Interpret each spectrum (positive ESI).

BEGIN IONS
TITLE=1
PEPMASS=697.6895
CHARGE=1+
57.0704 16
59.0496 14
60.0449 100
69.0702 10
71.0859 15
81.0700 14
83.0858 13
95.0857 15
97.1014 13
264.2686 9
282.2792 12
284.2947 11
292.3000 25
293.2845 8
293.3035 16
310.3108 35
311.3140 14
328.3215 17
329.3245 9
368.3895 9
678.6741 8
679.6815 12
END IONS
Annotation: Precursor loses H2O to 679.6815. Likely the lipid Cer 44:0;O3 (C44H89NO4, [M+H]+). What was isolated is the M+1 isotope of that ion. Eluted at 455 s.

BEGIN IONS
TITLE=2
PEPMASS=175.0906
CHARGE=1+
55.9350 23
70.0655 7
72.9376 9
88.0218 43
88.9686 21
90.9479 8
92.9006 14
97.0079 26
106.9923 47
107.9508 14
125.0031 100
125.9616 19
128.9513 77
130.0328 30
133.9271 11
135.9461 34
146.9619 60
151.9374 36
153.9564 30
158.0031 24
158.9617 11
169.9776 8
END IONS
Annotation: Precursor loses C2H7N to 130.0328. Small ions: 70.0655 C4H8N+. Eluted at 515 s.

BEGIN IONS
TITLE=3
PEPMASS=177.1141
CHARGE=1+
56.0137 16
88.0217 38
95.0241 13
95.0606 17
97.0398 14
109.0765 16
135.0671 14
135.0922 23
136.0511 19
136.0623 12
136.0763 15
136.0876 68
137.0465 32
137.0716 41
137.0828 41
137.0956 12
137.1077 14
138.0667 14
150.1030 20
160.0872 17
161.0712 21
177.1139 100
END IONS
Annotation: Precursor loses NH3 to 160.0872, HCN to 150.1030, C3H6 to 135.0671. Ion formula probably C9H13N4+. This ion alone may not settle the call. Eluted at 444 s.

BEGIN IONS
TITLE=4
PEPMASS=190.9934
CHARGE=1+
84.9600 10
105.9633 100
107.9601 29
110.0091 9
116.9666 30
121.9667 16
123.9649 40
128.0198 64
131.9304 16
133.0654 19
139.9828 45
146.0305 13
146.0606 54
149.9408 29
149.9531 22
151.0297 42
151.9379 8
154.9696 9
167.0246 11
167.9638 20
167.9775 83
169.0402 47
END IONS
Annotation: Reads as inorganic or metal-containing ion. Eluted at 540 s.

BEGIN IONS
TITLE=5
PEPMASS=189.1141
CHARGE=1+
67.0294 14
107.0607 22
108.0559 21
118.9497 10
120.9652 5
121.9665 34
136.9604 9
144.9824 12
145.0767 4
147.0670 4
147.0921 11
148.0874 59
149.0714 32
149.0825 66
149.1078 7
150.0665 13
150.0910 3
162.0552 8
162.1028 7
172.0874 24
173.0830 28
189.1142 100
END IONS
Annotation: Precursor loses NH3 to 172.0874, HCN to 162.1028. Ion formula probably C10H13N4+. The call may need more than this one scan. Eluted at 428 s.

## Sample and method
Organism: Mus musculus
Acquired on: Q-Exactive
Material: feces
Title: assorted dataset
Tags: hypoxia atherosclerosis sleep apnea
